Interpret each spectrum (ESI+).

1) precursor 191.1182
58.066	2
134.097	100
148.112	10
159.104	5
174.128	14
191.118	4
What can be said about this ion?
Tentative composition C11H15N2O+. Estimated probability 0.73. The spectrum may be mixed. Observed at 6.2 min. Collision energy 40.

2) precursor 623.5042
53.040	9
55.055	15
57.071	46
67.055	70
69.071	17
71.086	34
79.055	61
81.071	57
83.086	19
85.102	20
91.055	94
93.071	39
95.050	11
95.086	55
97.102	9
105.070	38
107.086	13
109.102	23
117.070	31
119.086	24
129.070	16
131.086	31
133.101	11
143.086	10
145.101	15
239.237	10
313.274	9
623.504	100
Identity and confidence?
Tentative composition C41H67O4+. Observed at 6.2 min. Collision energy 40.

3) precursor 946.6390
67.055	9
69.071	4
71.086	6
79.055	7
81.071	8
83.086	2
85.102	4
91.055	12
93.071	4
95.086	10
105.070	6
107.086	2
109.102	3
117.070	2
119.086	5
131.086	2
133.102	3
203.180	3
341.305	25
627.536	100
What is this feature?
Small ions: 95.086 C7H11+, 91.055 C7H7+, 67.055 C5H7+. No confident formula. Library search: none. Observed at 6.2 min. Collision energy 40.

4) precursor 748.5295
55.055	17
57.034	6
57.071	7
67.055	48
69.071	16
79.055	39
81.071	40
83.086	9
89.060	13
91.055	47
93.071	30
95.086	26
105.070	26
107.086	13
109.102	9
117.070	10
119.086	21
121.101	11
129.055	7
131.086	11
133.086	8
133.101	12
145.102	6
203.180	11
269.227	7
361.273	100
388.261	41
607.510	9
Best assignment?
The ion is C43H75NO7P+. Class: Glycerophospholipids. Estimated probability 0.99. Observed at 6.3 min. Collision energy 40.

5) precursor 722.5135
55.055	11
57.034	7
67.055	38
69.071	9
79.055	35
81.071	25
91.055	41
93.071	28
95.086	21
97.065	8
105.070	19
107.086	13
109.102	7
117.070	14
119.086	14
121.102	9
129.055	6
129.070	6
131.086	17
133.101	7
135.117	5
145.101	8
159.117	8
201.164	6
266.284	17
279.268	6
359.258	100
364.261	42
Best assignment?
The ion is C41H73NO7P+. Class: Glycerophospholipids. Estimated probability 1.00. Observed at 6.3 min. Collision energy 40.

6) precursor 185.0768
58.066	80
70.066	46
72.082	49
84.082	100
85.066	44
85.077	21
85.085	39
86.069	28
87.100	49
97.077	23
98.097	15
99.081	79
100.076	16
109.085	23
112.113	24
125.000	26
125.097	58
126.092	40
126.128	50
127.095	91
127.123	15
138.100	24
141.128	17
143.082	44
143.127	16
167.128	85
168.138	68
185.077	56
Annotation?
Mass differences fit H3PO4 to 87.100. Tentative composition C5H15NO4P+. The selected precursor is its M+1 isotope peak. The spectrum may be mixed. Observed at 6.3 min. Collision energy 40.

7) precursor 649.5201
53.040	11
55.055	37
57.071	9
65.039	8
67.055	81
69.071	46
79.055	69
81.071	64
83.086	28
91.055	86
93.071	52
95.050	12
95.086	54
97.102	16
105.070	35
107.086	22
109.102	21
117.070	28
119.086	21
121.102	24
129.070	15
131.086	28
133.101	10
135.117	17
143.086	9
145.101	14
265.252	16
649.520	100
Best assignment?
C43H69O4+; most likely C43H70O5 as [M+H-H2O]+. No structure assigned. Class: Glycerolipids. Estimated probability 0.88. Observed at 6.4 min. Collision energy 40.

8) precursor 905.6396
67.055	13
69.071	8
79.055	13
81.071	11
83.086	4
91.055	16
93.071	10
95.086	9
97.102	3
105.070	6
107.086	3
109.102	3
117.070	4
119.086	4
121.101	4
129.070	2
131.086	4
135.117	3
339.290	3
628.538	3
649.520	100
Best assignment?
Tentative composition C51H90N2O9P+. Estimated probability 0.59. Observed at 6.4 min. Collision energy 40.
Candidates for C51H86NO9P [M+NH4]+, with the chance of each: CCC=CCC=CCC=CCC=CCC=CCC=CCCC(=O)OC(COC(=O)CCCCCCCCCC=CCCCCCC)COP(=O)(O)OCCNC(=O)CCCCC, p=0.16 | CCC=CCC=CCC=CCC=CCC=CCC=CCCC(=O)OCC(COP(=O)(O)OCCNC(=O)CCCCC)OC(=O)CCCCCCCCCC=CCCCCCC, p=0.14 | other, p=0.70

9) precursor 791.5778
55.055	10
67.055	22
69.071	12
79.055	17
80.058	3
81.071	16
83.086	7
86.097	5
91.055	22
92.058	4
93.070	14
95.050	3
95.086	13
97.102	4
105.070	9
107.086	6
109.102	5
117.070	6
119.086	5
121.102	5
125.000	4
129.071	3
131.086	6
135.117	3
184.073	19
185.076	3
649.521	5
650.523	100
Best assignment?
Probably PC O-38:7, C46H80NO7P, as [M+H]+. The selected precursor is its M+1 isotope peak. Estimated probability 0.88. The spectrum may be mixed. Observed at 6.4 min. Collision energy 40.

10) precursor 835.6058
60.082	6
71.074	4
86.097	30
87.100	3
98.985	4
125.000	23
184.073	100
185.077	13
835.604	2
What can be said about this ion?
Lipid PC 40:6 (C48H84NO8P, [M+H]+); chains and positions are not fixed. The selected precursor is its M+1 isotope peak. Estimated probability 0.90. Observed at 6.4 min. Collision energy 40.

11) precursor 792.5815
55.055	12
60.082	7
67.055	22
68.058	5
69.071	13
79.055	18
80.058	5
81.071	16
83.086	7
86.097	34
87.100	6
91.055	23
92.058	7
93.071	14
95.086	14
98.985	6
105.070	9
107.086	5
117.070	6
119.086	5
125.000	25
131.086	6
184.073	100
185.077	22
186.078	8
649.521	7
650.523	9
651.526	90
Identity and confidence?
Small ions: 91.055 C7H7+, 86.097 C5H12N+, 67.055 C5H7+. Commonly read as 91.055 (benzyl or tropylium), though other structures fit. No confident formula. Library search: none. The spectrum may be mixed. Observed at 6.5 min. Collision energy 40.

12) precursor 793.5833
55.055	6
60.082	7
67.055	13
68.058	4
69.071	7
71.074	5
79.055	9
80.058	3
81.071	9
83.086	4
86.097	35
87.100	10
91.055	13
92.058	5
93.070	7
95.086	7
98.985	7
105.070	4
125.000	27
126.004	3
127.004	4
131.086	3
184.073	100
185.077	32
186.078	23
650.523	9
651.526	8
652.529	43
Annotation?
Tentative composition C45H82N2O7P+. Another ion of the same compound would help confirm this. Estimated probability 0.73. The spectrum may be mixed. Observed at 6.5 min. Collision energy 40.

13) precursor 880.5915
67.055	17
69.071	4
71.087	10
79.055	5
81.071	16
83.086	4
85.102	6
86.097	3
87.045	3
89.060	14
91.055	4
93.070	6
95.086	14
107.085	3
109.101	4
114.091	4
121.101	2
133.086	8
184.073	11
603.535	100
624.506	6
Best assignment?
Tentative composition C45H87NO13P+. Observed at 6.5 min. Collision energy 40.

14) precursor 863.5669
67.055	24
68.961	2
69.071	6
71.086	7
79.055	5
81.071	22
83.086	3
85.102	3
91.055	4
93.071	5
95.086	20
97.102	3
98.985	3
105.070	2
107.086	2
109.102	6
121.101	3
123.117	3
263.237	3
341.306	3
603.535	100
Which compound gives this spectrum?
The ion is C45H84O13P+. Observed at 6.5 min. Collision energy 40.

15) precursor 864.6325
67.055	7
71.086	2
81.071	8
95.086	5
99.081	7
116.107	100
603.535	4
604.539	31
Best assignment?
Small ions: 99.081 C6H11O+, 81.071 C6H9+, 67.055 C5H7+. No confident formula. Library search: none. Observed at 6.5 min. Collision energy 40.

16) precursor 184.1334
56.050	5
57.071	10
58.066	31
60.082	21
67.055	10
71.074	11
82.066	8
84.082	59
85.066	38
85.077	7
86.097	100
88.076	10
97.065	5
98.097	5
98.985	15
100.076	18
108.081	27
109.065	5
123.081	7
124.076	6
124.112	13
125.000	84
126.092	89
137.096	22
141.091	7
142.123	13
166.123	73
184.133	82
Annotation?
Mass differences fit H2O to 166.123. C10H18NO2+; most likely C10H17NO2 as [M+H]+. No structure assigned. Estimated probability 0.77. The spectrum may be mixed. Observed at 6.5 min. Collision energy 40.

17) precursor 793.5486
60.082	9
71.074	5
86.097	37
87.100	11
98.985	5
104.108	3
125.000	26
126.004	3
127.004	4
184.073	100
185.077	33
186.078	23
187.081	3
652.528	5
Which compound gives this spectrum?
Tentative composition C44H78N2O8P+. Another ion of the same compound would help confirm this. Estimated probability 0.57. The spectrum may be mixed. Observed at 6.5 min. Collision energy 40.

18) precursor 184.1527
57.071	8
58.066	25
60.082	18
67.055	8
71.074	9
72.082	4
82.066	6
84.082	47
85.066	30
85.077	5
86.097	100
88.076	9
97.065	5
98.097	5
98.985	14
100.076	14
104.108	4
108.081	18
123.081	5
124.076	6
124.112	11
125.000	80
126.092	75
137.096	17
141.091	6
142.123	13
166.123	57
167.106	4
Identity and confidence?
Tentative composition C10H19N2O+. The selected precursor is its M+1 isotope peak. Estimated probability 0.86. The spectrum may be mixed. Observed at 6.5 min. Collision energy 40.

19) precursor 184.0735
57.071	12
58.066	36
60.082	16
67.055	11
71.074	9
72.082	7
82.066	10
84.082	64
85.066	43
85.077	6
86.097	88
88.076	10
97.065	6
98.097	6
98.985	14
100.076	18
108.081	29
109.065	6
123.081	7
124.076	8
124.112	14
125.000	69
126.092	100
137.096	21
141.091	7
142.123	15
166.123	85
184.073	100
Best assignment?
Mass differences fit C3H9N to 125.000, H3PO4 to 86.097. Tentative composition C5H15NO4P+. Possibly formed in the source. Estimated probability 0.82. The spectrum may be mixed. Observed at 6.6 min. Collision energy 40.

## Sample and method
Organism or sample type: Mus musculus
Instrument: Thermo Q Exactive Plus Orbitrap
Time: 8 weeks post-surgery
Method: positive ion mode, reversed phase C18
Genotype: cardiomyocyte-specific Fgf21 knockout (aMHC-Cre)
Material: heart
Treatment: transverse aortic constriction
Sample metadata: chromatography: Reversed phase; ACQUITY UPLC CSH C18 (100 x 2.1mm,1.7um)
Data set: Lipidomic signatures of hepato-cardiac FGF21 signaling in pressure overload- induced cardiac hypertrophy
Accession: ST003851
